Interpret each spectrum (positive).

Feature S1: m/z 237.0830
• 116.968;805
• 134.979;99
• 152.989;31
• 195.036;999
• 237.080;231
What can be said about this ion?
Probably not a sample metabolite as such: calcium adduct ion, CaC8H21O3S+. tR 3786 s.

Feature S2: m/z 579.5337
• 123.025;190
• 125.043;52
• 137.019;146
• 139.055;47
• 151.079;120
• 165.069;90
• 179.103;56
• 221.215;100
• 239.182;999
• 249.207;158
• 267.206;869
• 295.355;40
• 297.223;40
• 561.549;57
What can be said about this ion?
The ion is C37H71O4+. This scan alone may not settle the call. tR 3742 s.

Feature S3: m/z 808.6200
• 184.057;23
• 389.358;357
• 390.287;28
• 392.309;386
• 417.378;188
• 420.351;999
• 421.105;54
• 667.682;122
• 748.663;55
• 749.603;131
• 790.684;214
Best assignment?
Best ion formula, uncertain: C47H87NO7P+. This scan alone may not settle the call. tR 3752 s.

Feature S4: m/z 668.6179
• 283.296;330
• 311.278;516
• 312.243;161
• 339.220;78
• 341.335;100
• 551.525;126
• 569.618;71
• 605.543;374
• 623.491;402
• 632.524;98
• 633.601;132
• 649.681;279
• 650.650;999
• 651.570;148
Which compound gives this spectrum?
Best ion formula, uncertain: C41H82NO5+. tR 3757 s.

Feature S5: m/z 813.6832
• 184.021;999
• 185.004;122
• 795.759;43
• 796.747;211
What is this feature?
Best ion formula, uncertain: C47H94N2O6P+. This scan alone may not settle the call. Some main peaks are unassigned, so the spectrum may be mixed. tR 3772 s.

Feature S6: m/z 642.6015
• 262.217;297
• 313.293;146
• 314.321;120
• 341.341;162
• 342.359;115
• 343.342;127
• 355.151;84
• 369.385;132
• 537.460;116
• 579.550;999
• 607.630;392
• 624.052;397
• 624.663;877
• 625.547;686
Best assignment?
Best ion formula, uncertain: C39H80NO5+. This scan alone may not settle the call. Some main peaks are unassigned, so the spectrum may be mixed. tR 3748 s.

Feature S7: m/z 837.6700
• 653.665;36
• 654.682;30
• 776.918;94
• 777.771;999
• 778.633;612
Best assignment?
Best ion formula, uncertain: C47H93N2NaO6P+. The selected precursor is its M+2 isotope peak. tR 3764 s.

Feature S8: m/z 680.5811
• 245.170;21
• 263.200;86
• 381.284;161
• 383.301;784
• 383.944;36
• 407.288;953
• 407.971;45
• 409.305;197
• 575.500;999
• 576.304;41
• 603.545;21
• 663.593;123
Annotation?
The ion is C41H78NO6+. This scan alone may not settle the call. tR 3753 s.

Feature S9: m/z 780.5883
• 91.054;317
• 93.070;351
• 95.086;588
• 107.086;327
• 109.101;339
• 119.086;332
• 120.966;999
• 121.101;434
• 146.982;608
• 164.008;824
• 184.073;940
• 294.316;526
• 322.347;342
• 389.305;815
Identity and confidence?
The ion is C45H83NO7P+. Class: Glycerophospholipids. tR 3794 s.
Peaks: 389.305 C25H41O3+; 322.347 C22H44N+; 294.316 C20H40N+; 184.073 C5H15NO4P+; 121.101 C9H13+; 119.086 C9H11+; 109.101 C8H13+; 107.086 C8H11+; 95.086 C7H11+; 93.070 C7H9+; 91.054 C7H7+

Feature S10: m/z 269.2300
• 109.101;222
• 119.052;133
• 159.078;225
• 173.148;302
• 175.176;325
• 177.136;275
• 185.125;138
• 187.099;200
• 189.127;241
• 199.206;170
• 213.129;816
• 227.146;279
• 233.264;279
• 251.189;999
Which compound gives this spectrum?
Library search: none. No formula scored well. By mass alone: 109.101 C8H13+. tR 3818 s.

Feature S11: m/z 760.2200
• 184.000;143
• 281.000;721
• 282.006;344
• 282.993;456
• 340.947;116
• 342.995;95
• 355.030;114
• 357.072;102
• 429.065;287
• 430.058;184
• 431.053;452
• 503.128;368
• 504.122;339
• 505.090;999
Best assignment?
Reads as siloxane background ion. This scan alone may not settle the call. tR 3744 s.

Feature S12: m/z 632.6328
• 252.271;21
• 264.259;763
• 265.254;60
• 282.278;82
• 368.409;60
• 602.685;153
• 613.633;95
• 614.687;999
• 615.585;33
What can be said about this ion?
The ion is C42H82NO2+. This scan alone may not settle the call. Some main peaks are unassigned, so the spectrum may be mixed. tR 3764 s.

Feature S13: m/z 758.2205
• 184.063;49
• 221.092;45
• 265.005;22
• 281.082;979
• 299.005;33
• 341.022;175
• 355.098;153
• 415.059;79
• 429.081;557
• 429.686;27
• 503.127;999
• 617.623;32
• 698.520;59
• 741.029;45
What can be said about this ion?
Reads as siloxane background ion. This scan alone may not settle the call. tR 3741 s.

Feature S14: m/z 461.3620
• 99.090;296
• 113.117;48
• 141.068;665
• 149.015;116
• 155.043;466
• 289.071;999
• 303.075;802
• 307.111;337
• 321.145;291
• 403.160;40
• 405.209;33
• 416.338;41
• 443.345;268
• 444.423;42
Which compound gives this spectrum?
Best ion formula, uncertain: C29H49O4+. This scan alone may not settle the call. Some main peaks are unassigned, so the spectrum may be mixed. tR 3793 s.

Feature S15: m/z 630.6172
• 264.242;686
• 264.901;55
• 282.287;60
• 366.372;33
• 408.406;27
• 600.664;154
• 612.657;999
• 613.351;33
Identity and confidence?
The ion is C42H80NO2+. This scan alone may not settle the call. Some main peaks are unassigned, so the spectrum may be mixed. tR 3769 s.

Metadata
Species: Mus musculus
Acquired on: LTQ Orbitrap Velos
Method: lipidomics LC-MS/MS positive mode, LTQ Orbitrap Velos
Material: lung
Time: 7 days
Project: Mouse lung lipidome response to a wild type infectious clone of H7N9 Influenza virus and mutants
Keywords: omics, lipidomics, H7N9
Repository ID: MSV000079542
